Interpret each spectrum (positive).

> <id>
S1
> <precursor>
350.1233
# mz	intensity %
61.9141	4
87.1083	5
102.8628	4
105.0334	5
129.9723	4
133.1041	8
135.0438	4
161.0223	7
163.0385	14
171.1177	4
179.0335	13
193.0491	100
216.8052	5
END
Tentative composition C17H20NO7+. Confidence 0.84. RT 448 s.
Peak formulas, by exact mass: 105.0334: C7H5O+ | 135.0438: C8H7O2+ | 161.0223: C9H5O3+ | 163.0385: C9H7O3+ | 179.0335: C9H7O4+ | 193.0491: C10H9O4+

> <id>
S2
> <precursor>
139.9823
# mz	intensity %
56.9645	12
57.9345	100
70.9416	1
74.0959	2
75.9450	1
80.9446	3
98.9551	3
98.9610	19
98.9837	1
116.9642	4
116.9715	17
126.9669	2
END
Reads as inorganic or metal-containing ion. Confidence 0.80. RT 451 s.

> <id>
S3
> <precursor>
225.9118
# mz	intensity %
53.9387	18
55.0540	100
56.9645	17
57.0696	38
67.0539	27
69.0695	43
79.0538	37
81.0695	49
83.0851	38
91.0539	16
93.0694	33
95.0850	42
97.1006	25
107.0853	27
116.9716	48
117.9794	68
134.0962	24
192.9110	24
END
No confident formula. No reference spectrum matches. RT 452 s.

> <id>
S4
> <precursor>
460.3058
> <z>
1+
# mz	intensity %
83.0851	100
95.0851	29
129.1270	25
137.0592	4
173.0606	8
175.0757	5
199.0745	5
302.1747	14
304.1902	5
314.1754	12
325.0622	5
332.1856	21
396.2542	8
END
Tentative composition C27H42NO5+. Confidence 0.72. RT 464 s.
Peak formulas, by exact mass: 83.0851: C6H11+ | 95.0851: C7H11+ | 129.1270: C8H17O+ | 137.0592: C8H9O2+ | 175.0757: C11H11O2+ | 199.0745: C13H11O2+ | 302.1747: C18H24NO3+ | 304.1902: C18H26NO3+ | 314.1754: C19H24NO3+ | 332.1856: C19H26NO4+

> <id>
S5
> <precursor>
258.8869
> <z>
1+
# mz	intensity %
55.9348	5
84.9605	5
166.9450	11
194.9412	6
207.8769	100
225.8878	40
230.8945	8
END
Reads as inorganic or metal-containing ion. Confidence 0.80. RT 471 s.

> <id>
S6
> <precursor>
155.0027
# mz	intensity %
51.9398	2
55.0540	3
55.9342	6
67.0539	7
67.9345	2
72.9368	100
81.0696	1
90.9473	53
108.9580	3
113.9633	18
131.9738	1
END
Reads as inorganic or metal-containing ion. Confidence 0.80. RT 473 s.

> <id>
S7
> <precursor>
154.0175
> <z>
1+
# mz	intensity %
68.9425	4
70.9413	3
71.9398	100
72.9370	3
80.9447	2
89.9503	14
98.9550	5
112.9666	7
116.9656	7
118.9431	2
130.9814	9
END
Reads as inorganic or metal-containing ion. Confidence 0.80. RT 474 s.

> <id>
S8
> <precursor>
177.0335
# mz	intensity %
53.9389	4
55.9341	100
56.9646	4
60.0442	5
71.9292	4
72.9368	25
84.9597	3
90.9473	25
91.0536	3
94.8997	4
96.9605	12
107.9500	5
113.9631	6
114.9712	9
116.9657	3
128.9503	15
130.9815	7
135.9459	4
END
Reads as inorganic or metal-containing ion. Confidence 0.65. RT 475 s.

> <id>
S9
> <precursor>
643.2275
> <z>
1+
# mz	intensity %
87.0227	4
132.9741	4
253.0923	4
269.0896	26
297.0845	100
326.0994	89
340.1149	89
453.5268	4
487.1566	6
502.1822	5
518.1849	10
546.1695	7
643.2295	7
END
Tentative composition C33H36N2NaO10+. Confidence 0.58. RT 476 s.
Peak formulas, by exact mass: 132.9741: CH2NaO6+ | 269.0896: C13H14N2NaO3+ | 297.0845: C14H14N2NaO4+ | 326.0994: C16H17NNaO5+ | 340.1149: C17H19NNaO5+ | 502.1822: C27H29NNaO7+ | 546.1695: C28H29NNaO9+ | 643.2295: precursor

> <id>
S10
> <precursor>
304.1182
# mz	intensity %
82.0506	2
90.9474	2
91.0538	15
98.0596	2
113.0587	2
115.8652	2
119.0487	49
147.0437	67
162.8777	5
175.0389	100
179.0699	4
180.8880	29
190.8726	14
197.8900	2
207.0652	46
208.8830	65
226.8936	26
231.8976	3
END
Tentative composition C16H18NO5+. Confidence 0.66. RT 482 s.
Peak formulas, by exact mass: 91.0538: C7H7+ | 119.0487: C8H7O+ | 147.0437: C9H7O2+ | 175.0389: C10H7O3+ | 179.0699: C10H11O3+ | 207.0652: C11H11O4+

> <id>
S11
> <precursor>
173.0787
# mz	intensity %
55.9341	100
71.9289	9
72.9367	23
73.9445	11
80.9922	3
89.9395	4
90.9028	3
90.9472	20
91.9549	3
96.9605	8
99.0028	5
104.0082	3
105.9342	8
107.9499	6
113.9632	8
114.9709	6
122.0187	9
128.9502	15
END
Reads as inorganic or metal-containing ion. Confidence 0.80. RT 485 s.

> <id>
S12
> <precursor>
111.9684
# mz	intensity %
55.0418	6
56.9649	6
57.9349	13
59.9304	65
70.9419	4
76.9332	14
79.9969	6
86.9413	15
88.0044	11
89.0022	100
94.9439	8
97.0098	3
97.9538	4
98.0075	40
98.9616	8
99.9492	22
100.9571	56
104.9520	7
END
Reads as inorganic or metal-containing ion. Confidence 0.80. RT 487 s.

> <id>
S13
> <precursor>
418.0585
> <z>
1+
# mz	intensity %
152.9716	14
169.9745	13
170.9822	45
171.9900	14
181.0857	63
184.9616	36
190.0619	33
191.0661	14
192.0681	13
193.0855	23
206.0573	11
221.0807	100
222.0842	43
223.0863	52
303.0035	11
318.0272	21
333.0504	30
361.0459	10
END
Likely calcium adduct ion: CaC13H20N3O8S+. Confidence 0.59. RT 493 s.

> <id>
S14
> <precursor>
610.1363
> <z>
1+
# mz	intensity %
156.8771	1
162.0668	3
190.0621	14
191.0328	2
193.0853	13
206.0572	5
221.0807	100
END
Candidate ion formulas, none certain: C19H33NO19P+, score 0.13; C33H24NO11+, score 0.13. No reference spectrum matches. RT 495 s.

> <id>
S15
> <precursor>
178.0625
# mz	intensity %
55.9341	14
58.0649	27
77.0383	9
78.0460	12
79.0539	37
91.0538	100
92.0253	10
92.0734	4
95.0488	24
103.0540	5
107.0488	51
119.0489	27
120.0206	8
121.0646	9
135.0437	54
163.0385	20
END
Low-mass fragments fit 121.0646 C8H9O+, 107.0488 C7H7O+, 95.0488 C6H7O+, 79.0539 C6H7+, 77.0383 C6H5+, 58.0649 C3H8N+. No confident formula. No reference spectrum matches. RT 496 s.

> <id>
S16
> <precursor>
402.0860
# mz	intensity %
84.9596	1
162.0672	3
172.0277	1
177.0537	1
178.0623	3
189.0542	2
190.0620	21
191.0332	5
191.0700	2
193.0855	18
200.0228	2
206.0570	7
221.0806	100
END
Likely calcium adduct ion: CaC18H20NO7+. Confidence 0.55. RT 496 s.

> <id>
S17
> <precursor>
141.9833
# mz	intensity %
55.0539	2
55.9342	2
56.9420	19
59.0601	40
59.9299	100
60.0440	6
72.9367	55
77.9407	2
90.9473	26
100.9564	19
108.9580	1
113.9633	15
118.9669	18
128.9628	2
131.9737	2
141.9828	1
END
Reads as inorganic or metal-containing ion. Confidence 0.80. RT 501 s.

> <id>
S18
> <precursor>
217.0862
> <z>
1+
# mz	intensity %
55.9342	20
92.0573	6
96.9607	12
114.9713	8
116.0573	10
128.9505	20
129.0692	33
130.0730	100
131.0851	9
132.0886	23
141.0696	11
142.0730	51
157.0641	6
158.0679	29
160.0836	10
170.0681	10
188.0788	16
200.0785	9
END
Tentative composition C13H13O3+. Some main peaks are unassigned, so the spectrum may be mixed. RT 503 s.

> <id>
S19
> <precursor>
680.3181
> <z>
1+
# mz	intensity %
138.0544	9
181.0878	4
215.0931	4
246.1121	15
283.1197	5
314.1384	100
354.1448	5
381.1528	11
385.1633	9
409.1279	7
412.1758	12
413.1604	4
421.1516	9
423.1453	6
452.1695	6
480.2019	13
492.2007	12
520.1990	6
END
Low-mass fragments fit 138.0544 C7H8NO2+. Candidate ion formulas, none certain: C36H46N3O10+, score 0.08. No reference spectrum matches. RT 503 s.

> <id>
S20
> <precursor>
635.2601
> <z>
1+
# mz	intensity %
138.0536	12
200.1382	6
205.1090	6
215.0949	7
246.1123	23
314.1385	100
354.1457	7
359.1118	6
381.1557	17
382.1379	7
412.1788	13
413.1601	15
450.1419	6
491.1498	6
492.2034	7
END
[2M+H]+ of C17H19NO5; best candidate, uncertain: Piperlongumine, COc1cc(C=CC(=O)N2CCC=CC2=O)cc(OC)c1OC. Another ion of the same compound would help confirm this. Confidence 0.51. RT 504 s.
Peak formulas, by exact mass: 138.0536: C7H8NO2+ | 246.1123: C14H16NO3+ | 314.1385: C18H20NO4+ | 359.1118: C19H19O7+ | 381.1557: C22H23NO5+• | 413.1601: C26H23NO4+•

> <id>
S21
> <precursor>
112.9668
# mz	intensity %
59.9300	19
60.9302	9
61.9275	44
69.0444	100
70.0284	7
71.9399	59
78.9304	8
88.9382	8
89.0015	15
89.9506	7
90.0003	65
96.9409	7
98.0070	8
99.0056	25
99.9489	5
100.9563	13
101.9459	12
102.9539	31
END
Reads as inorganic or metal-containing ion. Confidence 0.80. RT 505 s.

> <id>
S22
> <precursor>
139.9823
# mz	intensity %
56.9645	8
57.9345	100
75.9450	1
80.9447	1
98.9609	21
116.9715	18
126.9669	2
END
Reads as inorganic or metal-containing ion. Confidence 0.80. RT 505 s.

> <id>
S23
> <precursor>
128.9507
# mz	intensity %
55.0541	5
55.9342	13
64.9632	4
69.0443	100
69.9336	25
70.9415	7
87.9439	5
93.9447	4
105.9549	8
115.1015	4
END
No confident formula. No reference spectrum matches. RT 511 s.

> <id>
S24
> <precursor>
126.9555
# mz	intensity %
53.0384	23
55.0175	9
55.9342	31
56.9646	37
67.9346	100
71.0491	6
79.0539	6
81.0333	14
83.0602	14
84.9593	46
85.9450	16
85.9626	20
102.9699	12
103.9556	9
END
Reads as inorganic or metal-containing ion. Confidence 0.80. RT 514 s.

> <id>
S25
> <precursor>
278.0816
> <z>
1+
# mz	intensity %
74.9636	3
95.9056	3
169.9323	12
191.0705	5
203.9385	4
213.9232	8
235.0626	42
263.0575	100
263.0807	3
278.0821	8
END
Tentative composition C17H12NO3+. Confidence 0.84. RT 516 s.
Candidates for C17H11NO3 [M+H]+, with the chance of each: COc1cccc2c1C(=O)c1cccc3cc(=O)[nH]c-2c13 22% | COc1cccc2c(=O)c3c(=O)ccc4c[nH]cc(c12)c43 3% | none of these 75%
Peak formulas, by exact mass: 235.0626: C15H9NO2+• | 263.0575: C16H9NO3+• | 278.0821: precursor

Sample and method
Species: Piper fimbriulatum
Method: Orbitrap ID-X, LC-MS/MS
Title: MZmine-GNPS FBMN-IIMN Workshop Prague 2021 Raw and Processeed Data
Keywords: Workshop, Test-Data, Non-targeted LC-MS/MS, Pepper
